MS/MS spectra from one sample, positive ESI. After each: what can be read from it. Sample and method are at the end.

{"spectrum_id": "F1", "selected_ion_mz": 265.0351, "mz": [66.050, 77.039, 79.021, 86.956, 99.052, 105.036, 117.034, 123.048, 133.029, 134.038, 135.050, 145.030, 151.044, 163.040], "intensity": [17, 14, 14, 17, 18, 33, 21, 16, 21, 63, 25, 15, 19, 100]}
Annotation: The ion is C12H9O7+. Some main peaks are unassigned, so the spectrum may be mixed.

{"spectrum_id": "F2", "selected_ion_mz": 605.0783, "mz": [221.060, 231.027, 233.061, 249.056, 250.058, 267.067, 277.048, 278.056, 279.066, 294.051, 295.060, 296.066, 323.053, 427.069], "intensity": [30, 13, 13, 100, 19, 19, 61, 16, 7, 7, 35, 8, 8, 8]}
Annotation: Tentative formulas, best first: C18H27N2O17P2+, score 0.13.

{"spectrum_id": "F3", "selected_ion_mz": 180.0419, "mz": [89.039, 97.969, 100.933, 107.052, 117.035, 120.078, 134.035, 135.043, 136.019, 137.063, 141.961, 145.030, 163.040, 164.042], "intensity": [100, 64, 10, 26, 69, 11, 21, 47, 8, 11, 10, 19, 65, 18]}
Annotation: Small ions: 89.039 C7H5+.

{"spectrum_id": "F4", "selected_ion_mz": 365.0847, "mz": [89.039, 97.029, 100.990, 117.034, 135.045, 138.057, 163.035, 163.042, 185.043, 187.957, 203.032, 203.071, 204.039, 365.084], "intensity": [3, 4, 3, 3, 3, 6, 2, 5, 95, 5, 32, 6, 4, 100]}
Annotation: Likely formula C15H18O9 ([M+Na]+, ion C15H18NaO9+).
Candidates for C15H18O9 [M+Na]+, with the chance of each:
- Caffeic acid 3-glucoside, O=C(O)C=Cc1ccc(O)c(OC2OC(CO)C(O)C(O)C2O)c1 7%
- Glucocaffeic acid, O=C(O)C=Cc1ccc(OC2OC(CO)C(O)C(O)C2O)c(O)c1 4%
- other 89%
Assigned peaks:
- 365.084 C15H18NaO9+ precursor
- 203.071 C12H11O3+ (C3H7NaO6 lost)
- 203.032 C9H8NaO4+ (C6H10O5 lost)
- 185.043 C6H10NaO5+ (C9H8O4 lost)
- 97.029 C5H5O2+

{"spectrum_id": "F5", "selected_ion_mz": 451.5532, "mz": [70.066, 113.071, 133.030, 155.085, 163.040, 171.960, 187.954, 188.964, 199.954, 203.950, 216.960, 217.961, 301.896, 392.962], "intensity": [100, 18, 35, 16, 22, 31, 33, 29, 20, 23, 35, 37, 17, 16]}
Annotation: Small ions: 70.066 C4H8N+. Commonly read as 70.066 (proline immonium), though other structures fit.

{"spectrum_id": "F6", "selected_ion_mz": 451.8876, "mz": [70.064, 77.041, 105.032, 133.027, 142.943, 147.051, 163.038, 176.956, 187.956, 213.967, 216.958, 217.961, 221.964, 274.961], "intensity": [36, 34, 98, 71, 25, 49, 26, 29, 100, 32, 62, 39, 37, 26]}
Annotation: Small ions: 70.064 C4H8N+. Commonly read as 70.064 (proline immonium), though other structures fit.

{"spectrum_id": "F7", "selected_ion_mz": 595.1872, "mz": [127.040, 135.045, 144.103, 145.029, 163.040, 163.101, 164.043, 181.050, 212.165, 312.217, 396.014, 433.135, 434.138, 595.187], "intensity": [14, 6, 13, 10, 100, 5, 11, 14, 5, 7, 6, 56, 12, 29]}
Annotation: The ion is C24H35O17+. Class: Saccharolipids. This scan alone may not settle the call.
Assigned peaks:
- 595.187 C24H35O17+ precursor
- 433.135 C18H25O12+ (C6H10O5 lost)
- 181.050 C9H9O4+
- 163.040 C9H7O3+
- 145.029 C9H5O2+
- 135.045 C8H7O2+
- 127.040 C6H7O3+

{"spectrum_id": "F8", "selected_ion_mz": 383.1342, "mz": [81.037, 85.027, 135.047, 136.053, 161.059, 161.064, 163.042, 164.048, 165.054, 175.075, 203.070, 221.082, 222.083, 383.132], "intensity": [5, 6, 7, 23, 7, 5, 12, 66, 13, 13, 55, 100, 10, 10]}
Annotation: Likely formula C18H22O9 ([M+H]+, ion C18H23O9+). This scan alone may not settle the call.
Candidates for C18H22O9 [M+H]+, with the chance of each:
- Ethyl chlorogenate, CCOC(=O)C1(O)CC(O)C(O)C(OC(=O)C=Cc2ccc(O)c(O)c2)C1 14%
- Ethyl 4-O-caffeoylquinate, CCOC(=O)C1(O)CC(O)C(OC(=O)C=Cc2ccc(O)c(O)c2)C(O)C1 3%
- CCOC(=O)OC1(OC(=O)C=Cc2ccc(O)c(O)c2)CCC(O)(O)CC1 3%
- other 80%
Assigned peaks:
- 383.132 C18H23O9+ precursor
- 221.082 C12H13O4+ (C6H10O5 lost)
- 175.075 C11H11O2+
- 164.048 C9H8O3+•
- 136.053 C8H8O2+•

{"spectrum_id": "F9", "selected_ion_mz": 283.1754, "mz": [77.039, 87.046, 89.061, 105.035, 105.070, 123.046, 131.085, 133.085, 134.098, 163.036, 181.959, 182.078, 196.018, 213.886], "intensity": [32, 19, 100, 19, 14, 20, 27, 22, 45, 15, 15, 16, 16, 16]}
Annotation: Small ions: 89.061 C4H9O2+, 77.039 C6H5+. Commonly read as 89.061 (polyethylene glycol unit), though other structures fit.

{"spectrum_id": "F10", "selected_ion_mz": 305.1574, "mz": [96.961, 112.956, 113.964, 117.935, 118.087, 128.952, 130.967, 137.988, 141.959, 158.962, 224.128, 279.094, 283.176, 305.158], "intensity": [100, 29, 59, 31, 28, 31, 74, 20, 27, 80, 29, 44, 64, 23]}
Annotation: Small ions: 118.087 C5H12NO2+.

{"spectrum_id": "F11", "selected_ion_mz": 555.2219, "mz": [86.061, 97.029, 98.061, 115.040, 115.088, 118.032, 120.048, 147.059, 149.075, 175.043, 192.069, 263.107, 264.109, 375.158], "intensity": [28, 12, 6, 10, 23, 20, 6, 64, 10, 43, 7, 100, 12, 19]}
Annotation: Neutral losses: C6H12O6 to 375.158. Small ions: 115.088 C5H11N2O+, 115.040 C5H7O3+, 98.061 C5H8NO+, 86.061 C4H8NO+.

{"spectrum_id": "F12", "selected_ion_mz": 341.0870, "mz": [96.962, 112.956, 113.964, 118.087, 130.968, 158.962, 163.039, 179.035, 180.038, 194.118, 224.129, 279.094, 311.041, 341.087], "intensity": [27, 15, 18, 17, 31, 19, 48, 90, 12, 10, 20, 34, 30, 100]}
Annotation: Likely metal adduct ion.

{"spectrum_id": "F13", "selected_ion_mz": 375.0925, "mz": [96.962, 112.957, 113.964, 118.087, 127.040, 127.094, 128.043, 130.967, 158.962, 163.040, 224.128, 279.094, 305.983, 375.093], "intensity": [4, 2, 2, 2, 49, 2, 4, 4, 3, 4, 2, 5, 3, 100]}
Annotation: Likely formula C15H18O11 ([M+H]+, ion C15H19O11+). This scan alone may not settle the call.
Candidates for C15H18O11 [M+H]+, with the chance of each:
- Cc1occc(=O)c1OC1OC(COC(=O)CC(=O)O)C(O)C(O)C1O (in silico) 18%
- other 82%
Assigned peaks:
- 375.093 C15H19O11+ precursor
- 163.040 C9H7O3+
- 127.040 C6H7O3+

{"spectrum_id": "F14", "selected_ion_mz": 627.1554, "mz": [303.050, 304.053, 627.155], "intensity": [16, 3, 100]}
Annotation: The ion is C27H31O17+. Class: Flavonoids.
Candidates, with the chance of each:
- Delphinidin 3,5-diglucoside, OCC1OC(Oc2cc3c(OC4OC(CO)C(O)C(O)C4O)cc(O)cc3[o+]c2-c2cc(O)c(O)c(O)c2)C(O)C(O)C1O as [M]+ 18%
- q-Gal-glu, O=c1c(OC2OC(CO)C(O)C(O)C2O)c(-c2ccc(O)c(O)c2)oc2cc(OC3OC(CO)C(O)C(O)C3O)cc(O)c12 as [M+H]+ 8%
- other 74%
Assigned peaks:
- 627.155 C27H31O17+ precursor
- 303.050 C15H11O7+

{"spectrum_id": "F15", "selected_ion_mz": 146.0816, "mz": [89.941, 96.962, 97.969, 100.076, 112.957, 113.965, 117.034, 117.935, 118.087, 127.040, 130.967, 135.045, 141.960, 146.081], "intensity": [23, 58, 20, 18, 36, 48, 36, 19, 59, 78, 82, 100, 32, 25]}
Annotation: Likely formula C6H11NO3 ([M+H]+, ion C6H12NO3+). Some main peaks are unassigned, so the spectrum may be mixed.

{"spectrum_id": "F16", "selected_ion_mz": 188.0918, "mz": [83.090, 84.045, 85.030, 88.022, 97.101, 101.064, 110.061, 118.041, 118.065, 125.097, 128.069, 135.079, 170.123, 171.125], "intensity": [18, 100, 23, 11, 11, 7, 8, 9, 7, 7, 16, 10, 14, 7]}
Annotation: Tentative composition C8H14NO4+.
Candidates, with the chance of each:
- 2-(Acetylamino)-2,6-Dideoxy-Alpha-Galactopyranose, CC(=O)NC1C(O)OC(C)C(O)C1O as [M+H-H2O]+ 23%
- 2-(cyclopropylamino)pentanedioic acid, O=C(O)CCC(NC1CC1)C(=O)O as [M+H]+ 5%
- other 72%
Assigned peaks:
- 110.061 C6H8NO+ (C2H6O3 lost)
- 97.101 C7H13+ (CHNO4 lost)
- 85.030 C4H5O2+ (C4H9NO2 lost)
- 84.045 C4H6NO+ (C4H8O3 lost)

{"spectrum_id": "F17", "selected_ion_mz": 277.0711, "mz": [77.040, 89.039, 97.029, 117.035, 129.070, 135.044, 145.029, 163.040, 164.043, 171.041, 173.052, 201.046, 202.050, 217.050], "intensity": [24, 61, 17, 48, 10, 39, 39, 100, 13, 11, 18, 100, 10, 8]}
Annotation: The ion is C14H13O6+.
Assigned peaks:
- 217.050 C12H9O4+ (C2H4O2 lost)
- 163.040 C9H7O3+ (C5H6O3 lost)
- 145.029 C9H5O2+ (C5H8O4 lost)
- 135.044 C8H7O2+ (C6H6O4 lost)
- 129.070 C10H9+ (C4H4O6 lost)
- 117.035 C8H5O+ (C6H8O5 lost)
- 97.029 C5H5O2+ (C9H8O4 lost)
- 89.039 C7H5+ (C7H8O6 lost)
- 77.040 C6H5+

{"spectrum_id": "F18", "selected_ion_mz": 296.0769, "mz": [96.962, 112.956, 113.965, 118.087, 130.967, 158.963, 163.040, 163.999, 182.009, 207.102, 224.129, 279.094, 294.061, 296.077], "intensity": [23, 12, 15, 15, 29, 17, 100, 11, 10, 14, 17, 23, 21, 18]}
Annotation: Tentative composition C13H14NO7+.

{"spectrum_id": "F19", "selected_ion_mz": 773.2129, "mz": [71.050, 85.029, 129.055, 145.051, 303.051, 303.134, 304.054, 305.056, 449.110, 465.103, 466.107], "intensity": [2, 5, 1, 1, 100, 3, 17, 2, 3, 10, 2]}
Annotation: Likely formula C33H40O21 ([M+H]+, ion C33H41O21+). Class: Flavonoids.
Candidates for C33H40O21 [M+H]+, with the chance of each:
- CC1OC(OC2C(Oc3c(-c4ccc(O)c(O)c4)oc4cc(OC5OC(CO)C(O)C(O)C5O)cc(O)c4c3=O)OC(CO)C(O)C2O)C(O)C(O)C1O 8%
- CC1OC(OCC2OC(Oc3c(-c4ccc(O)cc4)oc4cc(O)c(OC5OC(CO)C(O)C(O)C5O)c(O)c4c3=O)C(O)C(O)C2O)C(O)C(O)C1O 4%
- CC1OC(OCC2OC(Oc3cc(O)c4c(=O)c(OC5OC(CO)C(O)C(O)C5O)c(-c5ccc(O)c(O)c5)oc4c3)C(O)C(O)C2O)C(O)C(O)C1O 3%
- other 85%
Assigned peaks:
- 465.103 C21H21O12+
- 303.051 C15H11O7+
- 85.029 C4H5O2+

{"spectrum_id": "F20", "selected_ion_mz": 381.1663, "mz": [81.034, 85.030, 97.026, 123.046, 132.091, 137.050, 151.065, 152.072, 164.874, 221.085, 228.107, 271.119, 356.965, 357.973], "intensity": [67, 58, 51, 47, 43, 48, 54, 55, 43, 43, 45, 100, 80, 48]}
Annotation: Tentative composition C18H25N2O7+. This ion alone may not settle the call.

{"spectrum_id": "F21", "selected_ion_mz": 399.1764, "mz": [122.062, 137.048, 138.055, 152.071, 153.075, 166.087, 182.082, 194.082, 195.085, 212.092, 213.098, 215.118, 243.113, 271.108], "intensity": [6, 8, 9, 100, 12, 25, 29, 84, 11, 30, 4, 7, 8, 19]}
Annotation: Tentative composition C18H27N2O8+.
Assigned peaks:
- 271.108 C15H15N2O3+ (C3H12O5 lost)
- 215.118 C13H15N2O+ (C5H12O7 lost)
- 212.092 C10H14NO4+ (C8H13NO4 lost)
- 194.082 C10H12NO3+
- 182.082 C9H12NO3+
- 166.087 C9H12NO2+
- 152.071 C8H10NO2+
- 138.055 C7H8NO2+
- 122.062 C7H8NO+

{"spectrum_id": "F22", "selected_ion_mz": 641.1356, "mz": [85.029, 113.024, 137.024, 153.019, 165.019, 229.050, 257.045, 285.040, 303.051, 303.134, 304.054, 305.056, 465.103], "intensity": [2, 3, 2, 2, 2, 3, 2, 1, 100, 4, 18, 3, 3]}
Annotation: [M+H]+ of C27H28O18; a weak lead is Nelumboside, O=C(O)C1OC(Oc2c(-c3ccc(O)c(O)c3)oc3cc(O)cc(O)c3c2=O)C(O)C(O)C1OC1OC(CO)C(O)C(O)C1O or something close to it. Class: Flavonoids.
Assigned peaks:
- 303.051 C15H11O7+

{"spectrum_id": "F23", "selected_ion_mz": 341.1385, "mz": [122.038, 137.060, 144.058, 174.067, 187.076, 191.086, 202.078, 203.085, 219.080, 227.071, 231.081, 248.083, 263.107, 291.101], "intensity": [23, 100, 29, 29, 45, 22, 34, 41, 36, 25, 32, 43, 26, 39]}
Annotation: [M+H-H2O]+ of C20H22O6; a weak lead is pinoresinol, COc1cc(C2OCC3C(c4ccc(O)c(OC)c4)OCC23)ccc1O or something close to it.
Candidates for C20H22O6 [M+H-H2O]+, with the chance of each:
- pinoresinol, COc1cc(C2OCC3C(c4ccc(O)c(OC)c4)OCC23)ccc1O 12%
- COc1ccc(C2OCC3C(c4ccc(OC)c(O)c4)OCC23)cc1O 5%
- COc1cc(C2c3cc(O)c(OC)cc3CC3C(O)OCC23)ccc1O 3%
- other 80%
Assigned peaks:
- 291.101 C19H15O3+ (CH6O2 lost)
- 263.107 C18H15O2+ (C2H6O3 lost)
- 231.081 C17H11O+ (C3H10O4 lost)
- 227.071 C14H11O3+ (C6H10O2 lost)
- 202.078 C16H10+•
- 191.086 C15H11+ (C5H10O5 lost)
- 187.076 C12H11O2+ (C8H10O3 lost)
- 174.067 C11H10O2+•
- 144.058 C10H8O+•
- 137.060 C8H9O2+
- 122.038 C7H6O2+•

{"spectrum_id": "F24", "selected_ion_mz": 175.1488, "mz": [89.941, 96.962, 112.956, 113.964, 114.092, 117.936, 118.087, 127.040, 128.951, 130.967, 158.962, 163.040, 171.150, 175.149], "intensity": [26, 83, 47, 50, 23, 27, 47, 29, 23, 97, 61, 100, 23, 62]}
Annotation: The ion is C13H19+. This scan alone may not settle the call. Some main peaks are unassigned, so the spectrum may be mixed.

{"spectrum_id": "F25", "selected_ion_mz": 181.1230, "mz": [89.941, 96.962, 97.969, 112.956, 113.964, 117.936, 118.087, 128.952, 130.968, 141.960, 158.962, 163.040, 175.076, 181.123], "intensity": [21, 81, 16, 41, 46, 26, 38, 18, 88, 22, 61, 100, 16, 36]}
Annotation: Likely formula C11H16O2 ([M+H]+, ion C11H17O2+). Some main peaks are unassigned, so the spectrum may be mixed.

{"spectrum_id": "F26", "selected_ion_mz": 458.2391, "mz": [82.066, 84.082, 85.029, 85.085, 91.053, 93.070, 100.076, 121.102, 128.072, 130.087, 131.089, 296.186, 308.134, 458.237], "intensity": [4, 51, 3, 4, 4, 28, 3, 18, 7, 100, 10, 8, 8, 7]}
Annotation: Tentative formulas, best first: C22H36NO9+, score 0.54; C26H36NO4S+, score 0.12. Under C22H36NO9+: fragment formulas: 308.134 C12H22NO8+, 296.186 C16H26NO4+, 121.102 C9H13+, 93.070 C7H9+.

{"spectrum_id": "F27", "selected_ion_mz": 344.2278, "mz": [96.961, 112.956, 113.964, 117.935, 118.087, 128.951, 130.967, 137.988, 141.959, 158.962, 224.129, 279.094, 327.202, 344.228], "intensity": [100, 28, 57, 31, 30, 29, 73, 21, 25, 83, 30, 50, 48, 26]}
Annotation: The ion is C14H34NO8+. This scan alone may not settle the call. Some main peaks are unassigned, so the spectrum may be mixed.

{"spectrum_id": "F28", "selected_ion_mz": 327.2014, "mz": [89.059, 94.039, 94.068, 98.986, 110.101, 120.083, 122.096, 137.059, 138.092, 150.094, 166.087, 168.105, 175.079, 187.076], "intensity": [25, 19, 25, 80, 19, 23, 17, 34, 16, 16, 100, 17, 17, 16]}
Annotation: Tentative composition C14H31O8+. This ion alone may not settle the call. Some main peaks are unassigned, so the spectrum may be mixed.

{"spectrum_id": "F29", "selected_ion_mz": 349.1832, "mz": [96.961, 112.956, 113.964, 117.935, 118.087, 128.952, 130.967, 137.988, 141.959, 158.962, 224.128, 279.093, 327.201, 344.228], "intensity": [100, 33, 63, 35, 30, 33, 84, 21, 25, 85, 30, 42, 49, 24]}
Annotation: The ion is C14H30NaO8+. This ion alone may not settle the call. Some main peaks are unassigned, so the spectrum may be mixed.
